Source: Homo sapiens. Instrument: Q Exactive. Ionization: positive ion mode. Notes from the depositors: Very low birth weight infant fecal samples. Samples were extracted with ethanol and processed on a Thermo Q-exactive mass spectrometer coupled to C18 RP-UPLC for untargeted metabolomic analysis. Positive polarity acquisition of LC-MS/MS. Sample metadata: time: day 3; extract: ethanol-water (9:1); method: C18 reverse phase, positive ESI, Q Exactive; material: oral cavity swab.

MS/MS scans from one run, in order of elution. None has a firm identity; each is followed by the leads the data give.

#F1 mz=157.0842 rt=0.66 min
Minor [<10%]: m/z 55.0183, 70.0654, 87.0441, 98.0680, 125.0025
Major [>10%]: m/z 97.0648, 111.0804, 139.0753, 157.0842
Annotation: Ion formula probably C6H14NaO3+. A better scan would help confirm this.

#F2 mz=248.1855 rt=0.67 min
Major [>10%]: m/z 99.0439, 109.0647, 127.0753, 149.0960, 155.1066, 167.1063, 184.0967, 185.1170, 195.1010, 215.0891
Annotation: Fragments: 185.1170 C10H17O3+, 155.1066 C9H15O2+, 109.0647 C7H9O+. Ion formula probably C12H26NO4+.

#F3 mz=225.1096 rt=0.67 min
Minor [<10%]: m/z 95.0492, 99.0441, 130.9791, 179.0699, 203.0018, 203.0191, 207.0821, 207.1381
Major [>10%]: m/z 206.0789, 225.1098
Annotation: C10H18NaO4+; most likely C10H18O4 as [M+Na]+. No structure assigned.

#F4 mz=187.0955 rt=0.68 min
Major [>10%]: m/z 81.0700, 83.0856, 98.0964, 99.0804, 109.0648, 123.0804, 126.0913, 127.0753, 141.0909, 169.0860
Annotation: Peaks explained: 141.0909 C8H13O2+, 99.0804 C6H11O+, 81.0700 C6H9+. C9H15O4+; most likely C9H14O4 as [M+H]+. No structure assigned.

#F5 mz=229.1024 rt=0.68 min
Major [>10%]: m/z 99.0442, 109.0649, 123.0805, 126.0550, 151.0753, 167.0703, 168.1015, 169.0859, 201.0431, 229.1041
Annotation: Unassigned.

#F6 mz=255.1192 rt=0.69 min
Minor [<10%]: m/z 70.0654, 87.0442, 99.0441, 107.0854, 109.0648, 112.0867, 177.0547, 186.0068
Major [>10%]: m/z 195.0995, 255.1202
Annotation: Formula candidates: C9H15N6O3+ (score 0.42, explains 64%). Low-mass fragments fit 112.0867 C5H10N3+, 87.0442 C4H7O2+.

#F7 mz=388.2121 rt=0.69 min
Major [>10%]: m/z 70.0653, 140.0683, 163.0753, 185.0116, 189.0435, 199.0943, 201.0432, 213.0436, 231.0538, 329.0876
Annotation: Ion formula probably C22H30NO5+. A better scan would help confirm this.

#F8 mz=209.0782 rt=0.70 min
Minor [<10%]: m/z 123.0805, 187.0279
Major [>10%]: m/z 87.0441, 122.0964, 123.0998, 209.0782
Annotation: The ion is C9H14NaO4+. This ion alone may not settle the call.

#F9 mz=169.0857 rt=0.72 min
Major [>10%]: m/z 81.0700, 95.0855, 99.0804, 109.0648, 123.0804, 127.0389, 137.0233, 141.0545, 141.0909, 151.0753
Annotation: Fragments: 141.0909 C8H13O2+, 141.0545 C7H9O3+, 127.0389 C6H7O3+, 109.0648 C7H9O+, 95.0855 C7H11+, 81.0700 C6H9+. C9H13O3+; most likely C9H12O3 as [M+H]+. No structure assigned.
Chance of each structure for C9H12O3 [M+H]+: Epoxyoxophorone, CC1(C)CC(=O)C2OC2(C)C1=O, p=0.10; 8-oxaspiro[4.5]decane-7,9-dione, O=C1CC2(CCCC2)CC(=O)O1, p=0.06; not listed, p=0.84

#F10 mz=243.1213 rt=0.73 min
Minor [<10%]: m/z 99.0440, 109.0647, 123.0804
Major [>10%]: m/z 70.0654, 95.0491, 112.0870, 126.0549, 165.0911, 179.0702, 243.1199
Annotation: Low-mass fragments fit 70.0654 C4H8N+.

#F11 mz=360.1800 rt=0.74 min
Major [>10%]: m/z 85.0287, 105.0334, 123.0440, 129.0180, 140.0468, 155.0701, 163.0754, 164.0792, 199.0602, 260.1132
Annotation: Assigned ions: 163.0754 C10H11O2+, 155.0701 C8H11O3+. Ion formula probably C20H26NO5+.
Chance of each structure for C20H22O5 [M+NH4]+: Di(propylene glycol) dibenzoate, CC(COCC(C)OC(=O)c1ccccc1)OC(=O)c1ccccc1, p=0.30; 2-(2-benzoyloxypropoxy)propyl benzoate, CC(COC(=O)c1ccccc1)OCC(C)OC(=O)c1ccccc1, p=0.10; 3-(3-benzoyloxypropoxy)propyl benzoate, O=C(OCCCOCCCOC(=O)c1ccccc1)c1ccccc1, p=0.09; 2-(1-benzoyloxypropan-2-yloxy)propyl benzoate, CC(COC(=O)c1ccccc1)OC(C)COC(=O)c1ccccc1, p=0.04; not listed, p=0.47

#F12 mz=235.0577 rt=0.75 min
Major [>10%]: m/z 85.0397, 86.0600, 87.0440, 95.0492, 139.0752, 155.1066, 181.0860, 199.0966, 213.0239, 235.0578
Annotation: Low-mass fragments fit 87.0440 C4H7O2+, 86.0600 C4H8NO+, 85.0397 C3H5N2O+.

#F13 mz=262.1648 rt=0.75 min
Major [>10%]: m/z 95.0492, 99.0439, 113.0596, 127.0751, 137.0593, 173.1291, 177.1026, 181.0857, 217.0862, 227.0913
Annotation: C12H24NO5+; most likely C12H23NO5 as [M+H]+. No structure assigned. A better scan would help confirm this.

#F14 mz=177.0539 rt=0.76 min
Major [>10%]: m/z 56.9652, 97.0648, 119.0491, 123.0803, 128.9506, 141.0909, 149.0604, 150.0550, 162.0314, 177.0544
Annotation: Likely calcium adduct ion: CaC4H13N2O3+.

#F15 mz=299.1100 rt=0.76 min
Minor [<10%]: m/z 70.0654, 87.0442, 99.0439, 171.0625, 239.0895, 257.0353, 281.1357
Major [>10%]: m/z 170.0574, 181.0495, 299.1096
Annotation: Neutral losses: C2H4O2 to 239.0895. Low-mass fragments fit 87.0442 C4H7O2+, 70.0654 C4H8N+. Possible markers: 70.0654 (proline immonium).

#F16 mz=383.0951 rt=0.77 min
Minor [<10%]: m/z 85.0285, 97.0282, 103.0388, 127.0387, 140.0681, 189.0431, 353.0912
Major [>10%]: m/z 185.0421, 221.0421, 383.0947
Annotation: Main product ions: 221.0421 C9H10NaO5+, 185.0421 C6H10NaO5+, 127.0387 C6H7O3+, 103.0388 C4H7O3+, 97.0282 C5H5O2+, 85.0285 C4H5O2+. C15H20NaO10+; most likely C15H20O10 as [M+Na]+. No structure assigned.

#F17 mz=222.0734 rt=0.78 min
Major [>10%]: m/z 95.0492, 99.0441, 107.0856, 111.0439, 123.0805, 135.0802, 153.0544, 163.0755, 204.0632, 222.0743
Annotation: C9H13NNaO4+; most likely C9H13NO4 as [M+Na]+. No structure assigned. A better scan would help confirm this.

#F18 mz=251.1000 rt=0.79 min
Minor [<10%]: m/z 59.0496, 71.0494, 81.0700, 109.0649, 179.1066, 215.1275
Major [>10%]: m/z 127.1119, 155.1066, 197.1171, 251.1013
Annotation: Ion formula probably C10H16N2NaO4+. This ion alone may not settle the call.

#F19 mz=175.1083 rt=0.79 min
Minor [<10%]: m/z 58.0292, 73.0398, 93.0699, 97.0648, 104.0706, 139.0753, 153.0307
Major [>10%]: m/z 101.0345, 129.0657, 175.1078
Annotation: Peaks explained: 129.0657 C5H9N2O2+, 101.0345 C3H5N2O2+, 73.0398 C2H5N2O+. C7H15N2O3+; most likely C7H14N2O3 as [M+H]+. No structure assigned.
Chance of each structure for C7H14N2O3 [M+H]+: 4,5-diethoxyimidazolidin-2-one, CCOC1NC(=O)NC1OCC, p=0.34; not listed, p=0.66

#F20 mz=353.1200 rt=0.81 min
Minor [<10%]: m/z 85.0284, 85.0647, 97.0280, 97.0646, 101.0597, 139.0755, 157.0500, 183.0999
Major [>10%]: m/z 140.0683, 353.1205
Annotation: C15H22NaO8+; most likely C15H22O8 as [M+Na]+. No structure assigned. A better scan would help confirm this.

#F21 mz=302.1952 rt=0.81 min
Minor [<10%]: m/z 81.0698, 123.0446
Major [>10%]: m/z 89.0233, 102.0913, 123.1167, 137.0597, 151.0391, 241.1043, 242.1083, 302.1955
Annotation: C15H28NO5+; most likely C15H27NO5 as [M+H]+. No structure assigned. A better scan would help confirm this.
Chance of each structure for C15H27NO5 [M+H]+: CC1(C)CC(OC(=O)CCC(=O)O)CC(C)(C)N1CCO, p=0.42; CCON1C(C)(C)CC(OC(=O)CCC(=O)O)CC1(C)C, p=0.03; not listed, p=0.55

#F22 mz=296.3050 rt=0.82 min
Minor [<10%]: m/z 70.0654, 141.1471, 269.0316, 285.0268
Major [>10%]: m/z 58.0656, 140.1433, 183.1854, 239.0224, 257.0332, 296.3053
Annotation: Formula candidates: C18H38N3+ (score 0.13, explains 39%). Low-mass fragments fit 140.1433 C9H18N+, 70.0654 C4H8N+, 58.0656 C3H8N+.

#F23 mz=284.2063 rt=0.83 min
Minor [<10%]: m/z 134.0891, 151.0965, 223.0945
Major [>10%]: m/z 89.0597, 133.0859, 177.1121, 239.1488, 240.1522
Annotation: [M+NH4]+ of C12H26O6; best candidate, uncertain: 3,6,9,12,15-Pentaoxaheptadecan-1-ol, CCOCCOCCOCCOCCOCCO. Likely class: Organooxygen compounds.
Chance of each structure for C12H26O6 [M+NH4]+: 3,6,9,12,15-Pentaoxaheptadecan-1-ol, CCOCCOCCOCCOCCOCCO, p=0.54; not listed, p=0.46

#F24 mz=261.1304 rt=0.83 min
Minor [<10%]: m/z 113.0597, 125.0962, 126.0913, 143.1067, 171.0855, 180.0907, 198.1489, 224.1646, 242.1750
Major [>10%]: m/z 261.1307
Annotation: The ion is C10H22NaO6+. This ion alone may not settle the call.

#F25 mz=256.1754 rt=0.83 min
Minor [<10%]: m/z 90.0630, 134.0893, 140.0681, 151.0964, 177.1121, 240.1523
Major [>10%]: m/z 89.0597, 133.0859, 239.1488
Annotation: [M+NH4]+ of C10H22O6, probably pentaethylene glycol, OCCOCCOCCOCCOCCO. Likely class: Organooxygen compounds.
Chance of each structure for C10H22O6 [M+NH4]+: pentaethylene glycol, OCCOCCOCCOCCOCCO, p=0.89; not listed, p=0.11

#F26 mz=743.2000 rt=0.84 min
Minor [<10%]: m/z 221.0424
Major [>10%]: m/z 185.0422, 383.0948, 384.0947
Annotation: Fragments: 221.0424 C9H10NaO5+, 185.0422 C6H10NaO5+. Ion formula probably C30H40NaO20+.

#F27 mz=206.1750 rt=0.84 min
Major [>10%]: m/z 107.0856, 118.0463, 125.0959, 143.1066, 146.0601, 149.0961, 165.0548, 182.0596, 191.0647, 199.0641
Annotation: C10H24NO3+; most likely C10H20O3 as [M+NH4]+. No structure assigned. Some main peaks are unassigned, so the spectrum may be mixed.

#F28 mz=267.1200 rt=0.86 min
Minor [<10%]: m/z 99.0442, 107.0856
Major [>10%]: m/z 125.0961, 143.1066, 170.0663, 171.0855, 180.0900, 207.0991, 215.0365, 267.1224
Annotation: Neutral losses: C2H4O2 to 207.0991. Low-mass fragments fit 107.0856 C8H11+, 99.0442 C5H7O2+.

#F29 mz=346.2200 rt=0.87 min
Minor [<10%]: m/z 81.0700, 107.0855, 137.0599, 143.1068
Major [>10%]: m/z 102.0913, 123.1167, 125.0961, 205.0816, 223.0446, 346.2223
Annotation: C17H32NO6+; most likely C17H31NO6 as [M+H]+. No structure assigned. A better scan would help confirm this.
Chance of each structure for C17H31NO6 [M+H]+: CC1(C)CC(O)CC(C)(C)N1CCOC(=O)CCC(=O)OCCO (in silico), p=0.11; COC(=O)CC(OCCN1C(C)(C)CC(O)CC1(C)C)C(=O)OC, p=0.09; COC(=O)CC(C(=O)OC)C(O)CN1C(C)(C)CC(O)CC1(C)C, p=0.03; not listed, p=0.77

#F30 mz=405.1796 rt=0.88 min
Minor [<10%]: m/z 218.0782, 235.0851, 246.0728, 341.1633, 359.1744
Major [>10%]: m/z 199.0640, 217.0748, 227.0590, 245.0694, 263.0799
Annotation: Formula candidates: C16H29N4O6S+ (score 0.20, explains 94%).
